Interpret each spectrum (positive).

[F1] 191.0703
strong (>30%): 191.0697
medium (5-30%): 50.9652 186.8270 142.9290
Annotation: Tentative composition C11H11O3+.

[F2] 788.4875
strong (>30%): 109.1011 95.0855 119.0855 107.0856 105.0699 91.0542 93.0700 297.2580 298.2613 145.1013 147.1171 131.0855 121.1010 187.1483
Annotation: Low-mass fragments fit 147.1171 C11H15+, 145.1013 C11H13+, 131.0855 C10H11+, 121.1010 C9H13+, 119.0855 C9H11+, 109.1011 C8H13+, 107.0856 C8H11+, 105.0699 C8H9+, 95.0855 C7H11+, 93.0700 C7H9+, 91.0542 C7H7+. Possible markers: 91.0542 (benzyl or tropylium).

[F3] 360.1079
strong (>30%): 163.0386 [C9H7O3+]
medium (5-30%): 135.0443 [C8H7O2+] 57.0373 97.0870
Annotation: Tentative composition C18H18NO7+.

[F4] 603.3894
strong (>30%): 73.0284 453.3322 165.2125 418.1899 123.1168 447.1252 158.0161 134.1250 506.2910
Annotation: Ion formula C35H55O8+; adduct and structure open. A better scan would help confirm this.

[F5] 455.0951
strong (>30%): 177.0545 [C10H9O3+] 89.0388 [C7H5+] 279.0486 163.0393 [C9H7O3+]
medium (5-30%): 117.0341 [C8H5O+] 134.0366 [C8H6O2+•] 68.9875 194.9371
Annotation: Tentatively Cimicifugic acid F, COc1ccc(C=CC(=O)OC(C(=O)O)C(O)(Cc2ccc(O)cc2)C(=O)O)cc1O (C21H20O10, [M+Na]+). Likely class: Cinnamic acids and derivatives.
Possible structures for C21H20O10 [M+Na]+ (probability): 0.52 Cimicifugic acid F, COc1ccc(C=CC(=O)OC(C(=O)O)C(O)(Cc2ccc(O)cc2)C(=O)O)cc1O | 0.07 Cimicifugic acid E, COc1cc(C=CC(=O)OC(C(=O)O)C(O)(Cc2ccc(O)cc2)C(=O)O)ccc1O | 0.41 something else

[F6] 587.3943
strong (>30%): 73.0286 [C3H5O2+] 95.0855 [C7H11+] 81.0698 [C6H9+] 143.0858 [C11H11+] 295.2417 [C22H31+] 128.0613 [C10H8+•] 433.0736 107.0854 [C8H11+] 67.0539 [C5H7+] 79.0542 [C6H7+] 135.8484
Annotation: Tentative composition C35H55O7+.
Possible structures for C35H54O7 [M+H]+ (probability): 0.17 Fomitoside c, CC(C)=CCCC(C(=O)OC1OCC(O)C(O)C1O)C1CCC2(C)C3=C(CCC12C)C1(C)CCC(=O)C(C)(C)C1CC3 | 0.83 something else

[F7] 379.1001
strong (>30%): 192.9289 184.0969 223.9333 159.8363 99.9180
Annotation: Tentative composition C16H20NaO9+. A better scan would help confirm this. Some main peaks are unassigned, so the spectrum may be mixed.

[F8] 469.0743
strong (>30%): 177.0551 [C10H9O3+] 117.0337 [C8H5O+] 199.0368 [C10H8NaO3+] 145.0285 [C9H5O2+]
medium (5-30%): 89.0387 [C7H5+] 293.0262 [C11H10NaO8+] 174.8293 304.1021 53.0635 111.9257 431.1125
Annotation: Tentative composition C21H18NaO11+. Another ion of the same compound would help confirm this.

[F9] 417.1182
strong (>30%): 367.0826 131.0495 [C9H7O+] 132.0570 [C9H8O+•] 161.0603 [C10H9O2+] 59.0731 117.0331 [C8H5O+]
Annotation: C21H21O9+; most likely C21H20O9 as [M+H]+. No structure assigned.
Possible structures for C21H20O9 [M+H]+ (probability): 0.40 Cleomiscosin C, COc1cc(C2Oc3c(OC)cc4ccc(=O)oc4c3OC2CO)cc(OC)c1O | 0.14 Aleuritin, COc1cc(C2Oc3c(OC)cc4oc(=O)ccc4c3OC2CO)cc(OC)c1O | 0.05 Clemiscosin D, COc1cc(C2Oc3c(c(OC)cc4ccc(=O)oc34)OC2CO)cc(OC)c1O | 0.41 something else

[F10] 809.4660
strong (>30%): 809.4651 [precursor]
weak (<5%): 203.0527 [C6H12NaO6+] 629.4020 [C35H58NaO8+] 647.2342 155.0682 [C6H12NaO3+]
Annotation: C41H70NaO14+; most likely C41H70O14 as [M+Na]+. No structure assigned. Likely class: Steroids and steroid derivatives.
Possible structures for C41H70O14 [M+Na]+ (probability): 0.27 Cyclocanthoside E, CC(CCC(O)C(C)(C)O)C1C(O)CC2(C)C3CC(OC4OC(CO)C(O)C(O)C4O)C4C(C)(C)C(OC5OCC(O)C(O)C5O)CCC45CC35CCC12C | 0.12 CC(CCC(O)C(C)(C)O)C1C(OC2OC(CO)C(O)C(O)C2O)CC2(C)C3CC(O)C4C(C)(C)C(OC5OCC(O)C(O)C5O)CCC45CC35CCC12C | 0.08 CC(CC(O)C(O)C(C)(C)O)C1C(OC2OC(CO)C(O)C(O)C2O)CC2(C)C3CCC4C(C)(C)C(OC5OCC(O)C(O)C5O)CCC45CC35CCC12C | 0.53 something else

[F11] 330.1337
strong (>30%): 121.0652 [C8H9O+] 151.0390 [C8H7O3+] 315.0865 95.1183 231.8682 57.9238
Annotation: Tentative composition C18H20NO5+.

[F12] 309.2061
strong (>30%): 59.0491 [C3H7O+]
medium (5-30%): 57.0336 [C3H5O+] 81.0698 [C6H9+] 117.0912 [C6H13O2+]
weak (<5%): 99.0810 [C6H11O+] 91.0543
Annotation: Tentative composition C18H29O4+. This spectrum alone may not be enough to confirm it.

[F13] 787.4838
strong (>30%): 367.3013 105.0700 [C8H9+] 121.1018 [C9H13+] 91.0540 [C7H7+] 95.0857 [C7H11+] 119.0866 159.1178 [C12H15+] 349.2888 [C26H37+] 171.8452 575.5672 107.0853 [C8H11+] 141.8597 678.7809 265.8218
Annotation: Tentative composition C41H71O14+.

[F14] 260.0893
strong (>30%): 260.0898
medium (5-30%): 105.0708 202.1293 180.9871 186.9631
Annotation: Ion formula C12H15NNaO4+; adduct and structure open. Another ion of the same compound would help confirm this.

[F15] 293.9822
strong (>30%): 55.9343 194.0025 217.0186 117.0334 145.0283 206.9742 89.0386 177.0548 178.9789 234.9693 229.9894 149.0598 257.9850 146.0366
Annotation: Low-mass fragments fit 89.0386 C7H5+.

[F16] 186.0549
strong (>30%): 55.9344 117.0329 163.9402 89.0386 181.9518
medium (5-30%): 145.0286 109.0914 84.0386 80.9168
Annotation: Ion formula C11H8NO2+; adduct and structure open. A better scan would help confirm this. Some main peaks are unassigned, so the spectrum may be mixed.

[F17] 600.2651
strong (>30%): 249.1121 [C14H17O4+] 426.2998 555.4621 228.1346
Annotation: Tentative composition C28H42NO13+. Likely class: Lignan glycosides.

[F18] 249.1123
strong (>30%): 249.1107 [precursor] 103.0537 [C8H7+] 201.9880
Annotation: Ion formula C14H17O4+; adduct and structure open. A better scan would help confirm this.

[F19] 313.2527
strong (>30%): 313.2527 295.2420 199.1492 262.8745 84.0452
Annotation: Ion formula C22H33O+; adduct and structure open. A better scan would help confirm this.

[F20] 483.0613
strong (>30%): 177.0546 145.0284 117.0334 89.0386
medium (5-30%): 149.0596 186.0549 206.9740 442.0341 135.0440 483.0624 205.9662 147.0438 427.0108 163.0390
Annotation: Low-mass fragments fit 89.0386 C7H5+.

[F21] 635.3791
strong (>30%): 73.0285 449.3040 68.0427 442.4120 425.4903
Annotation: Tentative composition C35H55O10+. Some main peaks are unassigned, so the spectrum may be mixed.

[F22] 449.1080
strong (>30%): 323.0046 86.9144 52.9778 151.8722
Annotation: Tentative composition C21H21O11+. Some main peaks are unassigned, so the spectrum may be mixed.

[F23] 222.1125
strong (>30%): 177.0553 [C10H9O3+ loss of C2H7N] 72.0445 [C3H6NO+]
medium (5-30%): 136.0198 80.0189 49.9965
Annotation: C12H16NO3+; most likely C12H15NO3 as [M+H]+. No structure assigned.

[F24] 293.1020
strong (>30%): 205.0497 [C11H9O4+ loss of C4H8O2] 293.1027 [precursor] 217.0504 [C12H9O4+ loss of C3H8O2] 257.0810 [C15H13O4+ loss of 2 H2O]
medium (5-30%): 275.0930 189.0544 [C11H9O3+] 87.9564
Annotation: C15H17O6+; most likely C15H16O6 as [M+H]+. No structure assigned.
Possible structures for C15H16O6 [M+H]+ (probability): 0.12 Cc1cc(=O)c2c(O)c3c(cc2o1)OC(C(C)(O)CO)C3 | 0.88 something else

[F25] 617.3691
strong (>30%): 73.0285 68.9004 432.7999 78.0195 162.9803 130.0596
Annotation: Tentative composition C35H53O9+. A better scan would help confirm this. Some main peaks are unassigned, so the spectrum may be mixed.

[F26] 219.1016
strong (>30%): 219.1019 [precursor] 189.0921 174.0689 91.0538 [C7H7+] 158.0734 [C11H10O+•] 131.0846 [C10H11+ loss of C3H4O3] 201.0913 [C13H13O2+ loss of H2O] 141.0696 [C11H9+ loss of C2H6O3] 129.0696 [C10H9+ loss of C3H6O3]
Annotation: C13H15O3+; most likely C13H14O3 as [M+H]+. No structure assigned.
